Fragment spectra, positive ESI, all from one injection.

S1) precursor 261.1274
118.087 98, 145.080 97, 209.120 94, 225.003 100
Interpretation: Tentative composition C10H22NaO6+. This ion alone may not settle the call. Observed at 107 s.

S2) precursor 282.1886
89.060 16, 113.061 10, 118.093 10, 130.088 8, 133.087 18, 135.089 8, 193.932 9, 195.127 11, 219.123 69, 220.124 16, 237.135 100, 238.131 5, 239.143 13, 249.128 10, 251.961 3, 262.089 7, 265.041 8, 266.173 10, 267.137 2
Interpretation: Fragments with one fitting formula: 89.060 C4H9O2+. Commonly read as 89.060 (polyethylene glycol unit), though other structures fit. Ranked ion formulas (unconfirmed): C12H28NO6+, score 0.16. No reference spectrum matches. Observed at 128 s.

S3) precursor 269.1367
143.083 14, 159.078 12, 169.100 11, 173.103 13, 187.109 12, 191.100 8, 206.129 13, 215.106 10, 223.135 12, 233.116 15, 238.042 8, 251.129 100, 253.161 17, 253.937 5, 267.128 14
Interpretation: Precursor loses 2 H2O to 233.116. Ranked ion formulas (unconfirmed): C13H18N4NaO+, score 0.09. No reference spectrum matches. Observed at 138 s.

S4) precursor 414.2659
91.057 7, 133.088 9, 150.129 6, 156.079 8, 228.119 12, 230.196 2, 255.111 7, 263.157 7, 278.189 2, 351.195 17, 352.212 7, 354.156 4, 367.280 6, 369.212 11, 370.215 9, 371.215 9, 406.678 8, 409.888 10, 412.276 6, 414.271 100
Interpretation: Fragments with one fitting formula: 150.129 C10H16N+. Ranked ion formulas (unconfirmed): C22H40NO4S+, score 0.29. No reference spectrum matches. Observed at 159 s.

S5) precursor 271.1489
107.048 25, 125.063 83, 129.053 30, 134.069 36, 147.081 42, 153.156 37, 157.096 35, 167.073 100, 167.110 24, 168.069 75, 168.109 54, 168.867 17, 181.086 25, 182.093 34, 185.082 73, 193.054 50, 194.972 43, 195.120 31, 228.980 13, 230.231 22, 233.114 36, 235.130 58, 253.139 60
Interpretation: Precursor loses H2O to 253.139, 2 H2O to 235.130. No formula scored well. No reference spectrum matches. Observed at 171 s.

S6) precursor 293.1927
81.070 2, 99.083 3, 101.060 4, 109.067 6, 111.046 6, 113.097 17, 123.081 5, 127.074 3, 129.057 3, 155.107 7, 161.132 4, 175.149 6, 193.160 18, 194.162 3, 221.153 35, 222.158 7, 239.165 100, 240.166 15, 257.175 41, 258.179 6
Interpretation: Ranked ion formulas (unconfirmed): C14H29O6+, score 0.31. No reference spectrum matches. Observed at 183 s.

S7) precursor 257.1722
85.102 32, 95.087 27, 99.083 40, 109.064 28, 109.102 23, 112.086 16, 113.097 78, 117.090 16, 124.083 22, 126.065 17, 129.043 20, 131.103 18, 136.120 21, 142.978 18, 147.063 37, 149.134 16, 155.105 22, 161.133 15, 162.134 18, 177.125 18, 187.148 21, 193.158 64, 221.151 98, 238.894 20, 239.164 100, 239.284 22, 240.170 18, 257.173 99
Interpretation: Precursor loses 2 H2O to 221.151, CH2O2 + H2O to 193.158. Ranked ion formulas (unconfirmed): C14H25O4+, score 0.83; C12H26NaO4+, score 0.11. The first would be C14H24O4 as [M+H]+. Under C14H25O4+: fragments: 239.164 C14H23O3+, 221.151 C14H21O2+, 193.158 C13H21O+, 161.133 C12H17+, 155.105 C9H15O2+, 147.063 C6H11O4+, 117.090 C6H13O2+, 113.097 C7H13O+, 109.102 C8H13+, 109.064 C7H9O+, 95.087 C7H11+, 85.102 C6H13+. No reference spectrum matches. Observed at 183 s.

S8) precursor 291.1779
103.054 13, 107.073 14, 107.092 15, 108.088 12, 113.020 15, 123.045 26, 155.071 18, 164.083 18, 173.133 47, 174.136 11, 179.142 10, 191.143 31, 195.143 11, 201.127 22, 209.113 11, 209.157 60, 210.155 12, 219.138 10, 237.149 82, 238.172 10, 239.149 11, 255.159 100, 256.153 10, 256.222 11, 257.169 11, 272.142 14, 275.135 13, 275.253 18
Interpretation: Precursor loses 3 H2O to 237.149. No formula scored well. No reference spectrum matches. Observed at 187 s.

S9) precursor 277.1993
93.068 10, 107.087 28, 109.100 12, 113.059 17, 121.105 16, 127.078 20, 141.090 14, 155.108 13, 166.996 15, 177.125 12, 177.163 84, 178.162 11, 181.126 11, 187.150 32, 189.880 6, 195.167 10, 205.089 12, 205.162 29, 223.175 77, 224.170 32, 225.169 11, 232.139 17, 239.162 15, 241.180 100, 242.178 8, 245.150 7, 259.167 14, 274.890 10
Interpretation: Precursor loses 2 H2O to 241.180, C2H7N to 232.139. Fragments with one fitting formula: 107.087 C8H11+. No formula scored well. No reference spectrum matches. Observed at 190 s.

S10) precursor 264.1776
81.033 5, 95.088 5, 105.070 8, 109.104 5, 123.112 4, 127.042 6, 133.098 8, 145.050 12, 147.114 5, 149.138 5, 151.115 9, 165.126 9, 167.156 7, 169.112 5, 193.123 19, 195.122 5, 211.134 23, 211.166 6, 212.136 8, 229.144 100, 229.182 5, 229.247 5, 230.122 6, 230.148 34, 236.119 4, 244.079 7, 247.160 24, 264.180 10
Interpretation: Fragments with one fitting formula: 149.138 C5H17N4O+. Ranked ion formulas (unconfirmed): C12H26NO5+, score 0.17. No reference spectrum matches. Observed at 197 s.

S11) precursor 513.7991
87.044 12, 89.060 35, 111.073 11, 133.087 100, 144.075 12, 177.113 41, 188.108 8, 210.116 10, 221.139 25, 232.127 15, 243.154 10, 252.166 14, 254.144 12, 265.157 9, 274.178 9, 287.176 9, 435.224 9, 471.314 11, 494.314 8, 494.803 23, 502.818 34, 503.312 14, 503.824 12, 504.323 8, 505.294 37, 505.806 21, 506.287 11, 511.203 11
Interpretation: Fragments with one fitting formula: 89.060 C4H9O2+, 87.044 C4H7O2+. Commonly read as 89.060 (polyethylene glycol unit), though other structures fit. No formula scored well. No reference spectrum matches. Observed at 206 s.

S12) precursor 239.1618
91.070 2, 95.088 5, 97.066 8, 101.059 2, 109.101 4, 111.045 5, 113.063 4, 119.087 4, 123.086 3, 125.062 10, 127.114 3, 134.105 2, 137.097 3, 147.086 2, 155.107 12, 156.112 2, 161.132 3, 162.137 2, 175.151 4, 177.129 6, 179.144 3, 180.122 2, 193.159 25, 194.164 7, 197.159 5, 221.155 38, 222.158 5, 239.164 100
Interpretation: Tentative composition C14H23O3+. Observed at 210 s.
Peak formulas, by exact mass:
97.066 C6H9O+
101.059 C5H9O2+
109.101 C8H13+
111.045 C6H7O2+
119.087 C9H11+
137.097 C9H13O+
155.107 C9H15O2+ (loss of C5H8O)
161.132 C12H17+ (loss of C2H6O3)
177.129 C12H17O+ (loss of C2H6O2)
179.144 C12H19O+ (loss of C2H4O2)
193.159 C13H21O+ (loss of CH2O2)
221.155 C14H21O2+ (loss of H2O)
239.164 precursor

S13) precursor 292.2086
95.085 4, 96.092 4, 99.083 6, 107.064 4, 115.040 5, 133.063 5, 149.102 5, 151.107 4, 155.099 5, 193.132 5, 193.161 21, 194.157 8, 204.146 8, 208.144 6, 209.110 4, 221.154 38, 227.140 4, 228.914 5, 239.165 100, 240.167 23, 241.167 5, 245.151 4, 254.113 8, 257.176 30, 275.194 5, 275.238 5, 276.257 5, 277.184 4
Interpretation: Ranked ion formulas (unconfirmed): C14H30NO5+, score 0.17. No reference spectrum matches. Observed at 212 s.

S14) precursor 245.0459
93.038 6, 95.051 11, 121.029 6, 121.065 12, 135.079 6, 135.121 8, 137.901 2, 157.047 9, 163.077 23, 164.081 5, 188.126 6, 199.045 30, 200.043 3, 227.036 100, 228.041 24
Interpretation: Precursor loses H2O to 227.036. Fragments with one fitting formula: 95.051 C6H7O+. No formula scored well. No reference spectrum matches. Observed at 220 s.

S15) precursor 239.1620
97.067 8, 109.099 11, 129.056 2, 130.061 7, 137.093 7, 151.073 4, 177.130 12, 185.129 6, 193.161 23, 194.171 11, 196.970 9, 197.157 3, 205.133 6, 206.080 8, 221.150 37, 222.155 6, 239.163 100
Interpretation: Precursor loses H2O to 221.150, 3 H2O to 185.129. No formula scored well. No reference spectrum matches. Observed at 242 s.

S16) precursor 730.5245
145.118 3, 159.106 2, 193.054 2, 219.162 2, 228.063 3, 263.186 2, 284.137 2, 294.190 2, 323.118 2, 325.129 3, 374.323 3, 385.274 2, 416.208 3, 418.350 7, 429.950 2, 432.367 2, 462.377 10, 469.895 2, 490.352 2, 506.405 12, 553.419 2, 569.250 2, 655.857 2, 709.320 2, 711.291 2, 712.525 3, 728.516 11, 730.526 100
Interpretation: Ranked ion formulas (unconfirmed): C40H76NO8S+, score 0.16. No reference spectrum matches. Observed at 299 s.

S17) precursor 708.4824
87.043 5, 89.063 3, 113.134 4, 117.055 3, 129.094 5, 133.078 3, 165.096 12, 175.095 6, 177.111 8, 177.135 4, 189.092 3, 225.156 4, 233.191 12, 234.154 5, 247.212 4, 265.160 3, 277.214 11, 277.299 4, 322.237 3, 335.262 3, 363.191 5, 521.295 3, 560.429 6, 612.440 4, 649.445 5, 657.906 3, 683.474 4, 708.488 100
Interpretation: Fragments with one fitting formula: 113.134 C8H17+, 87.043 C4H7O2+. No formula scored well. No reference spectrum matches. Observed at 369 s.

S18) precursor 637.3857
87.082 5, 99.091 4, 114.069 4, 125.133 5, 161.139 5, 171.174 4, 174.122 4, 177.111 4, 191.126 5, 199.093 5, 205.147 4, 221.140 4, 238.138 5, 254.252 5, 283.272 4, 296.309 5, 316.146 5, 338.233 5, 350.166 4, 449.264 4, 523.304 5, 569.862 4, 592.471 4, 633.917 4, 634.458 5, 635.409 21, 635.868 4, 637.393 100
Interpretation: Fragments with one fitting formula: 125.133 C9H17+, 99.091 C5H11N2+, 87.082 C5H11O+. No formula scored well. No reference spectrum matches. Observed at 421 s.

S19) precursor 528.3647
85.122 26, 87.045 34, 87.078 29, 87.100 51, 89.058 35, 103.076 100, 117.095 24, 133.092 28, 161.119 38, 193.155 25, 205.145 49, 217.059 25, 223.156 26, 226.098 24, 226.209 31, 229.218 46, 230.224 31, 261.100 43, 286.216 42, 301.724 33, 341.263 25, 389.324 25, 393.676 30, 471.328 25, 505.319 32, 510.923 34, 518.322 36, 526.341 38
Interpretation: Fragments with one fitting formula: 89.058 C4H9O2+, 87.045 C4H7O2+. Commonly read as 89.058 (polyethylene glycol unit), though other structures fit. No formula scored well. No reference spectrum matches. Observed at 458 s.

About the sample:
Species: Homo sapiens
Instrument: maXis
Preparation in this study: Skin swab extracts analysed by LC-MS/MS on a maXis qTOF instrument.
Run details: material: skin swab extract
Dataset: skin swabs
